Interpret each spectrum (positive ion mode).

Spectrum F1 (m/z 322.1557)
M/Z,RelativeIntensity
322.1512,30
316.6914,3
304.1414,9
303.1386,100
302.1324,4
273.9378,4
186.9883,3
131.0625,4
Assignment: Tentative composition C19H20N3O2+. This scan alone may not settle the call. Eluted at 2.1 min.

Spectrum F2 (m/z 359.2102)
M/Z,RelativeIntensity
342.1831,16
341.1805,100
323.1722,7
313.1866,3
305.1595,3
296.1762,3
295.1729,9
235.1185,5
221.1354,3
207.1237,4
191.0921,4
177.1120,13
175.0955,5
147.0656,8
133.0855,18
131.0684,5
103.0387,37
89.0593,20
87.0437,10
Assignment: Probably not a sample metabolite as such: magnesium adduct ion, MgC17H35O4S+. Eluted at 2.4 min.

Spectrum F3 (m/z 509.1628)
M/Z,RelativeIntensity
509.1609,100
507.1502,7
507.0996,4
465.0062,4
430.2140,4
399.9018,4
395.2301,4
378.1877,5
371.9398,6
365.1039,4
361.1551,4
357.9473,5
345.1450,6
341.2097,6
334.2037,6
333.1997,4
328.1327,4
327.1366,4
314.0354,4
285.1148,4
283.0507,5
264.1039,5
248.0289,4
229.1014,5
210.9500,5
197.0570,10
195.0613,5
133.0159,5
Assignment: Tentative composition C22H30NaO12+. This scan alone may not settle the call. Eluted at 2.3 min.

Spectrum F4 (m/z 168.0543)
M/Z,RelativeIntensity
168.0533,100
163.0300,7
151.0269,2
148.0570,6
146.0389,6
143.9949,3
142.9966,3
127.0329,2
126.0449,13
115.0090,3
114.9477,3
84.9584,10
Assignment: Losses from the precursor: NH3 to 151.0269. Formula: undetermined. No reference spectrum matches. Eluted at 2.2 min.

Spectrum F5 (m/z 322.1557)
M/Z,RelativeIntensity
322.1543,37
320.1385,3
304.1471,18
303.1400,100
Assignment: Tentative composition C19H20N3O2+. This scan alone may not settle the call. Eluted at 2.1 min.

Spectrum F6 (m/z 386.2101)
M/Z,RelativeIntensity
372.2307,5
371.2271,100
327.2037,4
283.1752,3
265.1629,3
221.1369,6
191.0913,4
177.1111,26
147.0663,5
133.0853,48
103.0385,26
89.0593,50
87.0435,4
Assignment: Probably not a sample metabolite as such: magnesium adduct ion, MgC13H34N2O9+. This scan alone may not settle the call. Eluted at 2.6 min.

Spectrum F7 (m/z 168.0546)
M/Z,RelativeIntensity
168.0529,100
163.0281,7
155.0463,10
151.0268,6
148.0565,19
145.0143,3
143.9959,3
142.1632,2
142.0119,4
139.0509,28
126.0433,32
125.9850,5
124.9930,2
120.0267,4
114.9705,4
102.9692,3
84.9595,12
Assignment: Losses from the precursor: NH3 to 151.0268, C2H2O to 126.0433. Formula: undetermined. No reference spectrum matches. Eluted at 2.2 min.

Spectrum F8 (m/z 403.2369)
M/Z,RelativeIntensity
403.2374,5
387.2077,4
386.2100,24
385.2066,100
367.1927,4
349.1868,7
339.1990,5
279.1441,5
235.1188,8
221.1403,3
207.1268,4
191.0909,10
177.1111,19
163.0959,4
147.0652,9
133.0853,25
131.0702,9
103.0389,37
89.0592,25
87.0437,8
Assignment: Probably not a sample metabolite as such: magnesium adduct ion, MgC14H36N4O6Na+. Eluted at 2.6 min.

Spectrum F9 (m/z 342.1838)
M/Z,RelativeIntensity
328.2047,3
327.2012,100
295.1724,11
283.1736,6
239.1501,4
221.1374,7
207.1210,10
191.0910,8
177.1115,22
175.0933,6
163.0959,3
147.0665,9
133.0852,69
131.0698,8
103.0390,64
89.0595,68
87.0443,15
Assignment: Probably not a sample metabolite as such: magnesium adduct ion, MgC18H28N3S+. Eluted at 2.4 min.

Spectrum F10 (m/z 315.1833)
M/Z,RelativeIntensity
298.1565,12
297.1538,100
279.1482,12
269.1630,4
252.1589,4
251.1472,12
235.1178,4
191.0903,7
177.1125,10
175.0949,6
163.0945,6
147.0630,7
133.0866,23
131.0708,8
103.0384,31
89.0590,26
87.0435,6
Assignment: Probably not a sample metabolite as such: magnesium adduct ion, MgC15H31O3S+. Eluted at 2.2 min.

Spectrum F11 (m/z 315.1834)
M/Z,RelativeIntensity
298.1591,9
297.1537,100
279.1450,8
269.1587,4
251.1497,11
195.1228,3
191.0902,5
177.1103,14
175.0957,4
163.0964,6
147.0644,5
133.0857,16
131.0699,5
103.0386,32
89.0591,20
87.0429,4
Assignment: Probably not a sample metabolite as such: magnesium adduct ion, MgC15H31O3S+. Eluted at 2.2 min.

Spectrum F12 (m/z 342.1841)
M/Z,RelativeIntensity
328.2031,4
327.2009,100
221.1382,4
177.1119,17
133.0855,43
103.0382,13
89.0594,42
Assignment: Probably not a sample metabolite as such: magnesium adduct ion, MgC18H28N3S+. Eluted at 2.4 min.

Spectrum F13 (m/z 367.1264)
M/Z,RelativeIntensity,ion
367.1232,4,
365.1817,15,
357.2065,6,
346.9285,9,
339.0352,6,
337.0473,5,
324.9884,4,
323.1256,4,
322.9697,7,
322.1328,20,
321.1234,100,C19H17N2O3+ loss of CH2O2
294.9490,5,
282.0617,7,
279.0959,3,
278.1024,4,
277.1002,25,
259.0901,5,
251.0783,9,
233.0689,14,C12H11NO4+•
228.9339,5,
225.0635,5,
218.0717,5,
208.0603,5,C10H10NO4+
207.0608,6,
189.0435,17,
163.0262,9,
145.0115,6,
Assignment: Tentative composition C20H19N2O5+. This scan alone may not settle the call. Eluted at 2.2 min.

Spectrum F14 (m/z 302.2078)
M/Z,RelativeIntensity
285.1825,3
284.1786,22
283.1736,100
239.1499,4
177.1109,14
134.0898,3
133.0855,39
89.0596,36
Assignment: Probably not a sample metabolite as such: magnesium adduct ion, MgC16H31O2Na+. Eluted at 2.2 min.

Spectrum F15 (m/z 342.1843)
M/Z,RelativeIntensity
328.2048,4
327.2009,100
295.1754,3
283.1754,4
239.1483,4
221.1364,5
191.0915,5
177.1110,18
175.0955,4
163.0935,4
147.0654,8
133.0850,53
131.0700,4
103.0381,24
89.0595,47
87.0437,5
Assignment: Probably not a sample metabolite as such: magnesium adduct ion, MgC18H28N3S+. Eluted at 2.4 min.

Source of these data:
Organism or sample type: Homo sapiens
Mass spectrometer: maXis
Study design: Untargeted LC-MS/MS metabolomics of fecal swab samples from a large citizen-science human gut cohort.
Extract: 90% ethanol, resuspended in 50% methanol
Clinical group: unhealthy (not otherwise specified)
Material: feces
Project: AmericanGut3K dataset
Tags: Fecal
